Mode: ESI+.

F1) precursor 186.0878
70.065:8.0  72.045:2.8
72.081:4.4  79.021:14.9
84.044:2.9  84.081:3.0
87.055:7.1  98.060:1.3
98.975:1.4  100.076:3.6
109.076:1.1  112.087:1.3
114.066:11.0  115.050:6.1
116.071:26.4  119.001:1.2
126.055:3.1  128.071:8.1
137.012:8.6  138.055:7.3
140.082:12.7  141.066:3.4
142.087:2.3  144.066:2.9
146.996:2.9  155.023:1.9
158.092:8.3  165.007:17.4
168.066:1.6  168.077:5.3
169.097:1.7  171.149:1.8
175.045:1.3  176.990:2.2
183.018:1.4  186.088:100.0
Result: Ion formula probably C7H12N3O3+. Confidence 0.56. Retention 17 s.
Peak formulas, by exact mass: m/z 70.065 C4H8N+; m/z 72.045 C3H6NO+; m/z 72.081 C4H10N+; m/z 84.044 C4H6NO+; m/z 84.081 C5H10N+; m/z 87.055 C3H7N2O+ (loss of C4H5NO2); m/z 98.060 C5H8NO+ (loss of C2H4N2O2); m/z 100.076 C5H10NO+ (loss of C2H2N2O2); m/z 109.076 C6H9N2+ (loss of CH3NO3); m/z 112.087 C5H10N3+ (loss of C2H2O3); m/z 114.066 C4H8N3O+ (loss of C3H4O2); m/z 115.050 C4H7N2O2+ (loss of C3H5NO); m/z 116.071 C5H10NO2+ (loss of C2H2N2O); m/z 126.055 C6H8NO2+ (loss of CH4N2O); m/z 128.071 C6H10NO2+ (loss of CH2N2O); m/z 140.082 C6H10N3O+ (loss of CH2O2); m/z 141.066 C6H9N2O2+ (loss of CH3NO); m/z 144.066 C6H10NO3+ (loss of CH2N2); m/z 158.092 C6H12N3O2+ (loss of CO); m/z 168.077 C7H10N3O2+ (loss of H2O); m/z 186.088 precursor

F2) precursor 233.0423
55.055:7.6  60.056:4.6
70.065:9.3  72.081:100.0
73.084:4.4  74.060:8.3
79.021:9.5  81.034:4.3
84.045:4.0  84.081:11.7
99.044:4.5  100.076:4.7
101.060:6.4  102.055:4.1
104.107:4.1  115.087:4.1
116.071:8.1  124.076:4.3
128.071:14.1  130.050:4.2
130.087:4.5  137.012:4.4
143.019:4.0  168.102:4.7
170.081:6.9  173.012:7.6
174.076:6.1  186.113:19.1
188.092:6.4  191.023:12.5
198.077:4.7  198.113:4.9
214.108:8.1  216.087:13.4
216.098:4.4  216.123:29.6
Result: Small ions: 128.071 C6H10NO2+, 116.071 C5H10NO2+, 84.081 C5H10N+, 74.060 C3H8NO+, 72.081 C4H10N+, 70.065 C4H8N+, 55.055 C4H7+. Retention 17 s.

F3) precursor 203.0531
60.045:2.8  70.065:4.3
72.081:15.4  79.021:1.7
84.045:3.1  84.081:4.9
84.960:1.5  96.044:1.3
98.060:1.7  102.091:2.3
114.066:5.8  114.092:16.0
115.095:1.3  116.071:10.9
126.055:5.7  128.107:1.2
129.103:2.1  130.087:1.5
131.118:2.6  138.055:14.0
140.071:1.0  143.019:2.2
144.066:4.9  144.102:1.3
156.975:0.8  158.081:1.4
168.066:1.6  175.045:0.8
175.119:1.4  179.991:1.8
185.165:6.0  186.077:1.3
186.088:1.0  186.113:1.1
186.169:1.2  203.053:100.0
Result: Small ions: 138.055 C7H8NO2+, 126.055 C6H8NO2+, 98.060 C5H8NO+, 96.044 C5H6NO+, 84.045 C4H6NO+, 60.045 C2H6NO+. Retention 16 s.

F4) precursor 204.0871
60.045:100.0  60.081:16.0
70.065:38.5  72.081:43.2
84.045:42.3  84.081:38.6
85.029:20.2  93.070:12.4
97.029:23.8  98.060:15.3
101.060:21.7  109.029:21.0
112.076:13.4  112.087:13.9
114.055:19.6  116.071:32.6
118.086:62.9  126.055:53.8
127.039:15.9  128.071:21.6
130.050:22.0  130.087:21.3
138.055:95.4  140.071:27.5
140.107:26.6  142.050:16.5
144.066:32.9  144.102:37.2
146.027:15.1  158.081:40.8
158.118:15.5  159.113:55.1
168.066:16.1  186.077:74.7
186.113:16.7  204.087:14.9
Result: Likely formula C8H13NO5 ([M+H]+, ion C8H14NO5+). Confidence 0.86. Retention 19 s.
Peak formulas, by exact mass: m/z 60.045 C2H6NO+; m/z 60.081 C3H10N+; m/z 70.065 C4H8N+; m/z 72.081 C4H10N+; m/z 84.045 C4H6NO+; m/z 84.081 C5H10N+; m/z 85.029 C4H5O2+; m/z 93.070 C7H9+; m/z 97.029 C5H5O2+; m/z 98.060 C5H8NO+; m/z 101.060 C5H9O2+; m/z 109.029 C6H5O2+ (loss of C2H9NO3); m/z 112.076 C6H10NO+ (loss of C2H4O4); m/z 114.055 C5H8NO2+ (loss of C3H6O3); m/z 116.071 C5H10NO2+ (loss of C3H4O3); m/z 118.086 C5H12NO2+ (loss of C3H2O3); m/z 126.055 C6H8NO2+ (loss of C2H6O3); m/z 127.039 C6H7O3+ (loss of C2H7NO2); m/z 128.071 C6H10NO2+ (loss of C2H4O3); m/z 130.050 C5H8NO3+ (loss of C3H6O2); m/z 130.087 C6H12NO2+ (loss of C2H2O3); m/z 138.055 C7H8NO2+ (loss of CH6O3); m/z 140.071 C7H10NO2+ (loss of CH2O2 + H2O); m/z 142.050 C6H8NO3+ (loss of C2H6O2); m/z 144.066 C6H10NO3+ (loss of C2H4O2); m/z 158.081 C7H12NO3+ (loss of CH2O2); m/z 168.066 C8H10NO3+ (loss of 2 H2O); m/z 186.077 C8H12NO4+ (loss of H2O); m/z 204.087 precursor

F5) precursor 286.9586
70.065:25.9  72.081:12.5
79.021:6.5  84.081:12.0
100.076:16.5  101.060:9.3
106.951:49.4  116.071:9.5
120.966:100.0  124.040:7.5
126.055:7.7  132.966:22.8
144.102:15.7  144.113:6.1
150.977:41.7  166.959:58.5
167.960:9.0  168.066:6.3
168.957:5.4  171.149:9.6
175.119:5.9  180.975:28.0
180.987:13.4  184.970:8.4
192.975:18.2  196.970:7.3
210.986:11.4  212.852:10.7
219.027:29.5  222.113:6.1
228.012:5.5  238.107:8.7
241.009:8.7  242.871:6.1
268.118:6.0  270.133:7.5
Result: Small ions: 84.081 C5H10N+, 72.081 C4H10N+, 70.065 C4H8N+. Retention 15 s.

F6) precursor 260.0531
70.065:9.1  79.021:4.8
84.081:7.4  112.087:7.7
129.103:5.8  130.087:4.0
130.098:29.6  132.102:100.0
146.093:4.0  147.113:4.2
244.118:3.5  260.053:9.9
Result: Ion formula probably C8H15KNO6+. Another ion of the same compound would help confirm this. Confidence 0.56. Retention 16 s.
Peak formulas, by exact mass: m/z 70.065 C4H8N+; m/z 84.081 C5H10N+; m/z 130.087 C6H12NO2+; m/z 132.102 C6H14NO2+; m/z 260.053 precursor

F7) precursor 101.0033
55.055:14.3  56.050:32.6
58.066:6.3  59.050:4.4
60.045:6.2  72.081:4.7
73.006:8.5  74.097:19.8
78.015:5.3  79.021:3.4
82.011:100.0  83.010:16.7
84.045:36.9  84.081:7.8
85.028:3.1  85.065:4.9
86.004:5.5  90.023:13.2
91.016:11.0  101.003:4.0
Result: No annotation. Retention 18 s.

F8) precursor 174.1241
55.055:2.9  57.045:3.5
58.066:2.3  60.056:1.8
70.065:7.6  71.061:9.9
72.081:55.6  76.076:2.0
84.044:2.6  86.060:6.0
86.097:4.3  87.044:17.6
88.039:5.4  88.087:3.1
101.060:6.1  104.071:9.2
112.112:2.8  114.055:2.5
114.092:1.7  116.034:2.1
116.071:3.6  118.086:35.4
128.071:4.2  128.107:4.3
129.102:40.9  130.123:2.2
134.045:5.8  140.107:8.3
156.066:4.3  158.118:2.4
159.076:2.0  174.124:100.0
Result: Likely formula C7H15N3O2 ([M+H]+, ion C7H16N3O2+). Class: Carboxylic acids and derivatives. Confidence 0.79. Retention 20 s.
Peak formulas, by exact mass: m/z 55.055 C4H7+; m/z 57.045 C2H5N2+; m/z 58.066 C3H8N+; m/z 70.065 C4H8N+; m/z 71.061 C3H7N2+; m/z 72.081 C4H10N+; m/z 84.044 C4H6NO+ (loss of C3H10N2O); m/z 86.060 C4H8NO+ (loss of C3H8N2O); m/z 86.097 C5H12N+ (loss of C2H4N2O2); m/z 87.044 C4H7O2+ (loss of C3H9N3); m/z 88.039 C3H6NO2+ (loss of C4H10N2); m/z 88.087 C3H10N3+ (loss of C4H6O2); m/z 101.060 C5H9O2+ (loss of C2H7N3); m/z 104.071 C4H10NO2+ (loss of C3H6N2); m/z 114.055 C5H8NO2+ (loss of C2H8N2); m/z 116.071 C5H10NO2+ (loss of C2H6N2); m/z 118.086 C5H12NO2+ (loss of C2H4N2); m/z 128.071 C6H10NO2+ (loss of CH6N2); m/z 129.102 C6H13N2O+ (loss of CH3NO); m/z 174.124 precursor
Ranked candidates for C7H15N3O2 [M+H]+: 0.05 CN=C(N)NC(C(=O)O)C(C)C (in silico); 0.04 CN=C(NC)NCCCC(=O)O (in silico); 0.04 NIO, CC(=N)NCCCC(N)C(=O)O; 0.87 not listed

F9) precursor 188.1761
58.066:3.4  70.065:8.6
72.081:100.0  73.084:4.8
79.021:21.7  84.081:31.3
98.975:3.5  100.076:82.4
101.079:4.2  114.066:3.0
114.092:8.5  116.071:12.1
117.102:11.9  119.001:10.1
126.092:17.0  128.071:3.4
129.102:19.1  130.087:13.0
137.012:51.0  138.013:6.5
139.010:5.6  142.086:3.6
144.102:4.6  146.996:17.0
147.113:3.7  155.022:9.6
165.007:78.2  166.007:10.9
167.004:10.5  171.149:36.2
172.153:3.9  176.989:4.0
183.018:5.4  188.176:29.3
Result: [M+H]+ of C9H21N3O; probably N1-Acetylspermidine, CC(=O)NCCCNCCCCN or a near isomer. Confidence 0.78. Retention 16 s.
Peak formulas, by exact mass: m/z 70.065 C4H8N+; m/z 72.081 C4H10N+; m/z 84.081 C5H10N+; m/z 100.076 C5H10NO+ (loss of C4H12N2); m/z 114.092 C6H12NO+ (loss of C3H10N2); m/z 117.102 C5H13N2O+ (loss of C4H9N); m/z 129.102 C6H13N2O+ (loss of C3H9N); m/z 171.149 C9H19N2O+ (loss of NH3); m/z 188.176 precursor
Ranked candidates for C9H21N3O [M+H]+: 0.49 N1-Acetylspermidine, CC(=O)NCCCNCCCCN; 0.51 not listed

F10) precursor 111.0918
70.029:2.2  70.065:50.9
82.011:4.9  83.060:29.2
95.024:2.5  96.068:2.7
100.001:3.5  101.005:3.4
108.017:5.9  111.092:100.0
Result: Ion formula probably C6H11N2+. A better scan would help confirm this. Confidence 0.86. Retention 18 s.
Peak formulas, by exact mass: m/z 70.065 C4H8N+ (loss of C2H3N); m/z 83.060 C4H7N2+ (loss of C2H4); m/z 111.092 precursor

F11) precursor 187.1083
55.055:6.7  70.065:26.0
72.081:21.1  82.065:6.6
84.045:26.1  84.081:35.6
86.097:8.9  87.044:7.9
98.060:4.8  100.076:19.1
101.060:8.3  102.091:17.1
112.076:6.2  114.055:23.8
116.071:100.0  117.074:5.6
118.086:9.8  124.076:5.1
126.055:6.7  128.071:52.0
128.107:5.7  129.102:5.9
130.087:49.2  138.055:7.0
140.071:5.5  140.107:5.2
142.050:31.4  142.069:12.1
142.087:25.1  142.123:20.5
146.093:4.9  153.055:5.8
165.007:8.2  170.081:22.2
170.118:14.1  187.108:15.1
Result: Likely formula C8H14N2O3 ([M+H]+, ion C8H15N2O3+). Confidence 0.79. Retention 21 s.
Peak formulas, by exact mass: m/z 55.055 C4H7+; m/z 70.065 C4H8N+; m/z 72.081 C4H10N+; m/z 82.065 C5H8N+; m/z 84.045 C4H6NO+; m/z 84.081 C5H10N+; m/z 86.097 C5H12N+; m/z 87.044 C4H7O2+; m/z 98.060 C5H8NO+ (loss of C3H7NO2); m/z 100.076 C5H10NO+ (loss of C3H5NO2); m/z 101.060 C5H9O2+ (loss of C3H6N2O); m/z 102.091 C5H12NO+ (loss of C3H3NO2); m/z 112.076 C6H10NO+ (loss of C2H5NO2); m/z 114.055 C5H8NO2+ (loss of C3H7NO); m/z 116.071 C5H10NO2+ (loss of C3H5NO); m/z 118.086 C5H12NO2+ (loss of C3H3NO); m/z 124.076 C7H10NO+ (loss of CH5NO2); m/z 126.055 C6H8NO2+ (loss of C2H7NO); m/z 128.071 C6H10NO2+ (loss of C2H5NO); m/z 128.107 C7H14NO+ (loss of CHNO2); m/z 129.102 C6H13N2O+ (loss of C2H2O2); m/z 130.087 C6H12NO2+ (loss of C2H3NO); m/z 138.055 C7H8NO2+ (loss of CH7NO); m/z 140.071 C7H10NO2+ (loss of CH5NO); m/z 142.050 C6H8NO3+ (loss of C2H7N); m/z 142.087 C7H12NO2+ (loss of CH3NO); m/z 170.081 C8H12NO3+ (loss of NH3); m/z 187.108 precursor
Ranked candidates for C8H14N2O3 [M+H]+: 0.30 Alanyl-proline, CC(N)C(=O)N1CCCC1C(=O)O; 0.03 1-[2-(methylamino)acetyl]pyrrolidine-2-carboxylic acid, CNCC(=O)N1CCCC1C(=O)O; 0.67 not listed

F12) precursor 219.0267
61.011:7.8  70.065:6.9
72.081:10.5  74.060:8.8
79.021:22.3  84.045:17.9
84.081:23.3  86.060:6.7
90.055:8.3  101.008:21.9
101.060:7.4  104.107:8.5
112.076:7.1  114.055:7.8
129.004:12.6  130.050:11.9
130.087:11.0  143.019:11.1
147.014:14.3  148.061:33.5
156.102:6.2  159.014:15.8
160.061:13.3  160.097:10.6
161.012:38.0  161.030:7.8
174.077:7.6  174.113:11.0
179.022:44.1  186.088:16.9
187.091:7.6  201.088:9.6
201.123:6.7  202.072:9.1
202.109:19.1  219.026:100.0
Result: Small ions: 130.050 C5H8NO3+, 114.055 C5H8NO2+, 90.055 C3H8NO2+, 86.060 C4H8NO+, 84.045 C4H6NO+, 74.060 C3H8NO+, 70.065 C4H8N+. Retention 15 s.

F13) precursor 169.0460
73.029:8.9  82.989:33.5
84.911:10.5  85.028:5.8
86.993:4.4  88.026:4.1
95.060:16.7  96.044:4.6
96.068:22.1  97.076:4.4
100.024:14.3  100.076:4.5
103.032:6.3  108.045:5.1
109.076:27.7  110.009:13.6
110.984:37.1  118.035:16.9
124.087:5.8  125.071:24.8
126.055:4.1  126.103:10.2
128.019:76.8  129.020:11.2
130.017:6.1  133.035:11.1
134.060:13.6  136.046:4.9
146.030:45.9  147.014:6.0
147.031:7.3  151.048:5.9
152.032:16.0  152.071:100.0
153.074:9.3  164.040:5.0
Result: Likely magnesium adduct ion: MgC5H9N2O3+. A better scan would help confirm this. Confidence 0.91. Retention 14 s.

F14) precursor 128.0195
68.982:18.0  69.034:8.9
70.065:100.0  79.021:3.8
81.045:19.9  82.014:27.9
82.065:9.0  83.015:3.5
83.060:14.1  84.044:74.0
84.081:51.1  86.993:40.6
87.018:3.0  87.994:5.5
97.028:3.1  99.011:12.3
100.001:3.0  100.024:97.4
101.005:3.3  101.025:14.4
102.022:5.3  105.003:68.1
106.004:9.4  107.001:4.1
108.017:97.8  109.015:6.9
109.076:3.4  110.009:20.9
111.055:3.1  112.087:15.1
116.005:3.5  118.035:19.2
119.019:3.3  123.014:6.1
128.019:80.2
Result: Likely magnesium adduct ion: MgC3H6NO3+. Confidence 0.72. Retention 14 s.

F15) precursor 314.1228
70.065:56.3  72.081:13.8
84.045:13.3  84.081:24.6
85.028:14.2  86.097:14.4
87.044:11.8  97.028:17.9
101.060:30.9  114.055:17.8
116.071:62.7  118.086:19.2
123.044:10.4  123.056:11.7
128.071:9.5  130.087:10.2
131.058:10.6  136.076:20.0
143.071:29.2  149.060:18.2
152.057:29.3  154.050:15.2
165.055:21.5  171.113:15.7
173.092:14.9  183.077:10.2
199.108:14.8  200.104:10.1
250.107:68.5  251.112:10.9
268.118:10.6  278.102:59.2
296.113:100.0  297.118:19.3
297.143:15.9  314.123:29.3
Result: Ion formula probably C14H20NO7+. Confidence 0.54. Retention 23 s.
Peak formulas, by exact mass: m/z 70.065 C4H8N+; m/z 72.081 C4H10N+; m/z 84.045 C4H6NO+; m/z 84.081 C5H10N+; m/z 85.028 C4H5O2+; m/z 86.097 C5H12N+; m/z 87.044 C4H7O2+; m/z 97.028 C5H5O2+; m/z 101.060 C5H9O2+; m/z 114.055 C5H8NO2+; m/z 116.071 C5H10NO2+; m/z 118.086 C5H12NO2+; m/z 123.044 C7H7O2+; m/z 128.071 C6H10NO2+; m/z 130.087 C6H12NO2+; m/z 136.076 C8H10NO+; m/z 143.071 C7H11O3+; m/z 149.060 C9H9O2+; m/z 154.050 C7H8NO3+; m/z 165.055 C9H9O3+; m/z 250.107 C13H16NO4+ (loss of CH2O2 + H2O); m/z 268.118 C13H18NO5+ (loss of CH2O2); m/z 278.102 C14H16NO5+ (loss of 2 H2O); m/z 296.113 C14H18NO6+ (loss of H2O); m/z 314.123 precursor

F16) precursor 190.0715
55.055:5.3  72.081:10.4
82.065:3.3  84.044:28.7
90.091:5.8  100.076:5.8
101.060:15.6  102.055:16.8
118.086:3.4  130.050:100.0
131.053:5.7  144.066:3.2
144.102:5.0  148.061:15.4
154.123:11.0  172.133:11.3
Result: Likely N-acetyl-dl-glutamic acid, CC(=O)NC(CCC(=O)O)C(=O)O (C7H11NO5, [M+H]+). Class: Carboxylic acids and derivatives. Confidence 0.88. Retention 20 s.
Peak formulas, by exact mass: m/z 55.055 C4H7+; m/z 72.081 C4H10N+; m/z 84.044 C4H6NO+; m/z 90.091 C4H12NO+ (loss of C3O4); m/z 100.076 C5H10NO+ (loss of C2H2O4); m/z 101.060 C5H9O2+ (loss of C2H3NO3); m/z 102.055 C4H8NO2+ (loss of C3H4O3); m/z 130.050 C5H8NO3+ (loss of C2H4O2); m/z 148.061 C5H10NO4+ (loss of C2H2O)
Ranked candidates for C7H11NO5 [M+H]+: 0.88 N-acetyl-dl-glutamic acid, CC(=O)NC(CCC(=O)O)C(=O)O; 0.12 not listed

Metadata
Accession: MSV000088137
